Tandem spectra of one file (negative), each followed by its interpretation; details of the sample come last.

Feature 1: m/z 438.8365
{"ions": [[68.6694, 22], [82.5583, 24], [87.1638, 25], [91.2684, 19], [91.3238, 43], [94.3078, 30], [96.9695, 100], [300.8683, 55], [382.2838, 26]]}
Likely inorganic or metal-containing ion. This scan alone may not settle the call. Estimated probability 0.78.

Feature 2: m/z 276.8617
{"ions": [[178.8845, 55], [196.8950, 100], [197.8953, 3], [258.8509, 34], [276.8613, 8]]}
Likely inorganic or metal-containing ion. Estimated probability 0.80.

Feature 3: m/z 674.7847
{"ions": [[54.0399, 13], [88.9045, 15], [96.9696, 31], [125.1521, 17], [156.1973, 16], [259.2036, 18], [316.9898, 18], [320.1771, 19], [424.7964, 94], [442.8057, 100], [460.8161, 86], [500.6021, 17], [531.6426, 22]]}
Likely inorganic or metal-containing ion. Estimated probability 0.80.

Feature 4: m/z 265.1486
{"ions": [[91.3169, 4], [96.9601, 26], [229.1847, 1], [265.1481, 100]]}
Likely formula C12H26O4S ([M-H]-, ion C12H25O4S-). Class: Organic sulfuric acids and derivatives. This scan alone may not settle the call. Estimated probability 0.86.
Candidates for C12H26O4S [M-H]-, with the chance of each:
0.27 Dodecyl sulfate, CCCCCCCCCCCCOS(=O)(=O)O
0.03 dodecan-5-yl hydrogen sulfate, CCCCCCCC(CCCC)OS(=O)(=O)O
0.03 dodecan-4-yl hydrogen sulfate, CCCCCCCCC(CCC)OS(=O)(=O)O
0.03 2-butyloctyl hydrogen sulfate, CCCCCCC(CCCC)COS(=O)(=O)O
0.64 none of these

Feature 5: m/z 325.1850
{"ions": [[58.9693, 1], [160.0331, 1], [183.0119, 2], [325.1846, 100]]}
Best ion formula, uncertain: C18H29O3S-. Estimated probability 0.54.
Candidates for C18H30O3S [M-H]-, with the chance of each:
0.30 Dodecylbenzenesulfonic acid, CCCCCCCCCCCCc1ccc(S(=O)(=O)O)cc1
0.04 2-dodecylbenzenesulfonic acid, CCCCCCCCCCCCc1ccccc1S(=O)(=O)O
0.66 none of these

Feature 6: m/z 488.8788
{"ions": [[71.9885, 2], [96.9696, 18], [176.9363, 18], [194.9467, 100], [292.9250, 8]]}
Likely inorganic or metal-containing ion. Estimated probability 0.80.

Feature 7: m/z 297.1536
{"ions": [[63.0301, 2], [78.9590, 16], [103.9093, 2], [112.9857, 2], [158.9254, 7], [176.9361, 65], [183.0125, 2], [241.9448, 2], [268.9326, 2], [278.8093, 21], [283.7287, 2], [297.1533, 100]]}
Likely inorganic or metal-containing ion. Estimated probability 0.80.

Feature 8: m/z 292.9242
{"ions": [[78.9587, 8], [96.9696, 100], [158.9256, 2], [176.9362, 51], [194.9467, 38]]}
Likely inorganic or metal-containing ion. Estimated probability 0.80.

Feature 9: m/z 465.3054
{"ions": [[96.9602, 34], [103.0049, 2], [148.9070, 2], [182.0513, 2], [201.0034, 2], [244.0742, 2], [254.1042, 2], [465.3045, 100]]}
[M-H]- of C27H46O4S; a weak lead is cholesterol sulfate, CC(C)CCCC(C)C1CCC2C3CC=C4CC(OS(=O)(=O)O)CCC4(C)C3CCC12C or something close to it. Class: Steroids and steroid derivatives. Estimated probability 0.66.
Candidates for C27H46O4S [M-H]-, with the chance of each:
0.48 cholesterol sulfate, CC(C)CCCC(C)C1CCC2C3CC=C4CC(OS(=O)(=O)O)CCC4(C)C3CCC12C
0.07 CC(CCC(C)(C)C)C1CCC2C3CC=C4CC(OS(=O)(=O)O)CCC4(C)C3CCC12C
0.05 5a-cholest-7-en-3b-ol sulfate, CC(C)CCCC(C)C1CCC2C3=CCC4CC(OS(=O)(=O)O)CCC4(C)C3CCC21C
0.03 CC(C)CCCC(C)C1CC2C3CC=C4CC(OS(=O)(=O)O)CCC4(C)C3CCC2(C)C1
0.37 none of these

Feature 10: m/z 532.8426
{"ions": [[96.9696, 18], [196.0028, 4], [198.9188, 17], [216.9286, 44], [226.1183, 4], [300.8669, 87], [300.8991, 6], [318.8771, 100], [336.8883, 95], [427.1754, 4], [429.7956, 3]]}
Likely inorganic or metal-containing ion. Estimated probability 0.80.

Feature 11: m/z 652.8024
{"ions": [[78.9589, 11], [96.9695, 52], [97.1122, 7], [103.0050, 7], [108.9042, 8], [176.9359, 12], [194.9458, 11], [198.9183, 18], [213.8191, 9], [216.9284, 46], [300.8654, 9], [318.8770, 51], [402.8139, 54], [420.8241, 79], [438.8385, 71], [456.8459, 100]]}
Likely inorganic or metal-containing ion. Estimated probability 0.80.

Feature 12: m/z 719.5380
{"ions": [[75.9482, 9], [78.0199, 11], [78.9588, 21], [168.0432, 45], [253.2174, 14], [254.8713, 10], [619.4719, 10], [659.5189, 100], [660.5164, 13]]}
Fragment formulas: 253.2174 C16H29O2-, 168.0432 C4H11NO4P-, 78.9588 O3P-, 78.0199 CH4NO3-. Likely formula C37H75N2O6P ([M+HCOO]-, ion C38H76N2O8P-).

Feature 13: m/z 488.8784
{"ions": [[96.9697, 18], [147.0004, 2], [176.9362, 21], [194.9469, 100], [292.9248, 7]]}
Likely inorganic or metal-containing ion. Estimated probability 0.80.

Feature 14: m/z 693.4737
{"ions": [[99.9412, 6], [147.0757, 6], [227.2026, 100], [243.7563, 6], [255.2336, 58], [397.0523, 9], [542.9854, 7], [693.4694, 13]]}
Main product ions: 255.2336 C16H31O2-, 227.2026 C14H27O2-. Likely formula C36H71O10P ([M-H]-, ion C36H70O10P-). Class: Glycerophospholipids. Estimated probability 0.89.

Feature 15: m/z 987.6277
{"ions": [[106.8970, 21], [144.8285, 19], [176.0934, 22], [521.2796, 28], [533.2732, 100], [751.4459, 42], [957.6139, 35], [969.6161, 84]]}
Precursor loses H2O to 969.6161, CH2O to 957.6139.

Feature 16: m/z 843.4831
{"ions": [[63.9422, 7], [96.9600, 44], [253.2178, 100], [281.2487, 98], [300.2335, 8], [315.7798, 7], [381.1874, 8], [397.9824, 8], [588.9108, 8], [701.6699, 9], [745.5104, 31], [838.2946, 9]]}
Probably PI 32:1, C41H77O13P, as [M+Cl]-. Another ion of the same compound would help confirm this. Estimated probability 0.83.

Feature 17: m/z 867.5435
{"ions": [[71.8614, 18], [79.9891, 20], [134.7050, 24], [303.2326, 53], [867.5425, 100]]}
Composition C47H80O12P-; not identified further. Another ion of the same compound would help confirm this.

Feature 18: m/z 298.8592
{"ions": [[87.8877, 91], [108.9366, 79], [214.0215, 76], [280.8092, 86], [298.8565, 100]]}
Likely inorganic or metal-containing ion. Estimated probability 0.65.

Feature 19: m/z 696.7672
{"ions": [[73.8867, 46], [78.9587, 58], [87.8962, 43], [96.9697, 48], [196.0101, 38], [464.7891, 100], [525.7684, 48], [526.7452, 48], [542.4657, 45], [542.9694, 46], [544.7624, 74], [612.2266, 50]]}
Likely inorganic or metal-containing ion. Estimated probability 0.65.

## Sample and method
Organism: Homo sapiens
Acquired on: Thermo Q Exactive Orbitrap
Study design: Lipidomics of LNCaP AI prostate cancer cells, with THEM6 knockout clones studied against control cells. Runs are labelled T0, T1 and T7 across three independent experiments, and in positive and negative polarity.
Extract: butanol-methanol (1:1)
Strain: LNCaP AI
Method: negative polarity, reversed-phase C18
Material: LNCaP AI cells
Sample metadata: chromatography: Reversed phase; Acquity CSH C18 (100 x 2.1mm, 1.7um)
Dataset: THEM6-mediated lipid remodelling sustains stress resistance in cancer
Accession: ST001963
